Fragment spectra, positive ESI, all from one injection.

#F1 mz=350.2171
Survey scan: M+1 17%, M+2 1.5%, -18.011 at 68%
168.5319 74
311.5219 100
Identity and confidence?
Ion formula C16H32NO7+; adduct and structure open. A better scan would help confirm this. Much of the strong signal is not assigned to this ion. Elutes at 27.2 min. CE 30.

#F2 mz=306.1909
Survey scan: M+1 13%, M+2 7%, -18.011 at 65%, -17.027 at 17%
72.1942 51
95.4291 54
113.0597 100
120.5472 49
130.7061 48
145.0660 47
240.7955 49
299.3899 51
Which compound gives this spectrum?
Ion formula C14H28NO6+; adduct and structure open. A better scan would help confirm this. Much of the strong signal is not assigned to this ion. Elutes at 27.2 min. CE 30.

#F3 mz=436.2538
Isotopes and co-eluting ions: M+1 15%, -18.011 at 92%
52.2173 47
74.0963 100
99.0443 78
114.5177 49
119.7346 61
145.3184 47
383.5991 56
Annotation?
Ion formula probably C20H38NO9+. A better scan would help confirm this. Much of the strong signal is not assigned to this ion. Elutes at 27.2 min. CE 30.

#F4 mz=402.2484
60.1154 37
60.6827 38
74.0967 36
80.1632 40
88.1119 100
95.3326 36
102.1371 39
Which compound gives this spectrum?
Ion formula probably C20H36NO7+. Another ion of the same compound would help confirm this. Much of the strong signal is not assigned to this ion. The spectrum may be mixed. Elutes at 27.2 min. CE 30.

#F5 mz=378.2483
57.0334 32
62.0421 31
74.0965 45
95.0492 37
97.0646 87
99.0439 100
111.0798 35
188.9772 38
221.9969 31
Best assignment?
Ion formula C18H36NO7+; adduct and structure open. A better scan would help confirm this. The spectrum may be mixed. Elutes at 27.2 min. CE 30.
Fragment ions: 111.0798 = C7H11O+; 99.0439 = C5H7O2+; 97.0646 = C6H9O+; 95.0492 = C6H7O+; 57.0334 = C3H5O+

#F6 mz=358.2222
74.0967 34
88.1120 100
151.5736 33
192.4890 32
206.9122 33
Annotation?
Ion formula probably C18H32NO6+. The spectrum may be mixed. Elutes at 27.2 min. CE 30.
Fragment ions: 88.1120 = C5H14N+; 74.0967 = C4H12N+

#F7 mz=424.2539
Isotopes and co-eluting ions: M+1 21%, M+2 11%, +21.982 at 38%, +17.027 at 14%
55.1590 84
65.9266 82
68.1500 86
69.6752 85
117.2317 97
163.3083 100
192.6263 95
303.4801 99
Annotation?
Ion formula probably C19H38NO9+. Another ion of the same compound would help confirm this. Much of the strong signal is not assigned to this ion. Elutes at 27.2 min. CE 30.

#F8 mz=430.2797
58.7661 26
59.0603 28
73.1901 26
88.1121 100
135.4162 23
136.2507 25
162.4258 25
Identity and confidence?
Ion formula probably C22H40NO7+. A better scan would help confirm this. Much of the strong signal is not assigned to this ion. The spectrum may be mixed. Elutes at 27.2 min. CE 30.

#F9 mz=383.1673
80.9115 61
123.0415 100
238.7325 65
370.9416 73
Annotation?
Ion formula probably C17H28NaO8+. Another ion of the same compound would help confirm this. The spectrum may be mixed. Elutes at 27.2 min. CE 30.

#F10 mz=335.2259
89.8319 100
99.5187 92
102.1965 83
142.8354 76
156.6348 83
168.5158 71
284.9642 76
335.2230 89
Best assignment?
Ion formula C16H32NO6+; adduct and structure open. What was isolated is the M+1 isotope of that ion. The spectrum may be mixed. Elutes at 27.2 min. CE 30.

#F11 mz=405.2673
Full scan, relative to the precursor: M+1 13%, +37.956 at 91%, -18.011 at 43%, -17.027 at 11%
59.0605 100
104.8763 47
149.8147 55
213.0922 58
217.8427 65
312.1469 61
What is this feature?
Ion formula probably C20H38NO7+. What was isolated is the M+1 isotope of that ion. Elutes at 27.2 min. CE 30.

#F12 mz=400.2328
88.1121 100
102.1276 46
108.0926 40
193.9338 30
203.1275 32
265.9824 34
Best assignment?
Ion formula probably C20H34NO7+. The spectrum may be mixed. Elutes at 27.2 min. CE 30.
Fragment ions: 203.1275 = C10H19O4+; 102.1276 = C6H16N+; 88.1121 = C5H14N+
Ranked candidates for C20H33NO7 [M+H]+: candoxatrilat, COCCOCC(CC1(C(=O)NC2CCC(C(=O)O)CC2)CCCC1)C(=O)O, p=0.29; not listed, p=0.71

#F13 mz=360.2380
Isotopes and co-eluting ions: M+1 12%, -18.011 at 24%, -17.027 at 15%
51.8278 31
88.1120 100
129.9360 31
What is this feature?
Ion formula probably C18H34NO6+. A better scan would help confirm this. Elutes at 27.2 min. CE 30.
Fragment ions: 88.1120 = C5H14N+

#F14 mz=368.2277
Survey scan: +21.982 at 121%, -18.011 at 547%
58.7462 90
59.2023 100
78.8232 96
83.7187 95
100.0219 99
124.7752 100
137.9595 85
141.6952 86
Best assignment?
Ion formula probably C16H34NO8+. Another ion of the same compound would help confirm this. Much of the strong signal is not assigned to this ion. Elutes at 27.2 min. CE 30.

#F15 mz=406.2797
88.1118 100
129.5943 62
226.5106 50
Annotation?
Ion formula probably C20H40NO7+. A better scan would help confirm this. Much of the strong signal is not assigned to this ion. The spectrum may be mixed. Elutes at 27.3 min. CE 30.

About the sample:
Species: Caenorhabditis elegans
Instrument: Thermo Orbitrap ID-X Tribrid
Medium: NGM plates with OP50, 51 mM NaCl
Time: day 1 adult
Material: whole worms (day 1 adults)
Method: positive mode lipidomics, C18
Genotype: osm-8(dr170) mutant
This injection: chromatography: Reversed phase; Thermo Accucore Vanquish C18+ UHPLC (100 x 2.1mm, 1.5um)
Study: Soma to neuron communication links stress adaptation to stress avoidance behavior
